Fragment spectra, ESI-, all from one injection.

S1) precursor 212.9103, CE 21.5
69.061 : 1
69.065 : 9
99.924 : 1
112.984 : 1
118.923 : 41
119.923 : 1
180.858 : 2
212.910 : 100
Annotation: Reads as inorganic or metal-containing ion. RT 7.7 min.

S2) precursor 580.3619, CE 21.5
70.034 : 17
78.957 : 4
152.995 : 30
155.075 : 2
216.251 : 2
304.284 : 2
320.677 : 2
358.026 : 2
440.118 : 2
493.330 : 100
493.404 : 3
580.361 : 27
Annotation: Likely the lipid PS O-22:0 (C28H56NO9P, [M-H]-). RT 7.7 min.
Peak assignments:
493.330 C25H50O7P- loss of C3H5NO2
580.361 C28H55NO9P- (precursor)

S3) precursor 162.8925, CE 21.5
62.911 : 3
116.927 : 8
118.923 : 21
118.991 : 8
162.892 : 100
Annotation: Reads as inorganic or metal-containing ion. RT 7.7 min.

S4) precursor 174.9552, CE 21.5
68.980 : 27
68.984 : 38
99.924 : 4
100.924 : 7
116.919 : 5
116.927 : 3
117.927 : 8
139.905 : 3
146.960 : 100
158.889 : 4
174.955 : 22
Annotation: Reads as inorganic or metal-containing ion. RT 7.7 min.

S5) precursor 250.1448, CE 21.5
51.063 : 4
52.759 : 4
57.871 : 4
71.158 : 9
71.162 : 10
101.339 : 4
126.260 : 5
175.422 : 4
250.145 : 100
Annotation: Reads as inorganic or metal-containing ion. This scan alone may not settle the call. RT 7.7 min.

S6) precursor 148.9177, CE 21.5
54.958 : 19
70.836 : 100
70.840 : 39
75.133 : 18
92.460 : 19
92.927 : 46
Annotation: Reads as inorganic or metal-containing ion. This scan alone may not settle the call. RT 7.8 min.

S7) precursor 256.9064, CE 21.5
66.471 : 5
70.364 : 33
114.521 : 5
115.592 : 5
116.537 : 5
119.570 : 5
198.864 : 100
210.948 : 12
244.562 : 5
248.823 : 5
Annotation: Reads as inorganic or metal-containing ion. This scan alone may not settle the call. RT 7.7 min.

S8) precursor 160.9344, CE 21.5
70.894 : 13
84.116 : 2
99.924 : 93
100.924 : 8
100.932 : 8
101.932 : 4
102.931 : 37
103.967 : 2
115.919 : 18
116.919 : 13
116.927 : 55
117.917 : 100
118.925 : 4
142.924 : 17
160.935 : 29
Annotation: Reads as inorganic or metal-containing ion. The spectrum may be mixed. RT 7.7 min.

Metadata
Organism: Solanum lycopersicum
Instrument: Thermo Q Exactive Plus Orbitrap
Strain: Moneymaker
Method: C30 reversed phase, negative mode
Material: roots
Extract: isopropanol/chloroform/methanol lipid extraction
Treatment: hypoxia (48 h waterlogging)
This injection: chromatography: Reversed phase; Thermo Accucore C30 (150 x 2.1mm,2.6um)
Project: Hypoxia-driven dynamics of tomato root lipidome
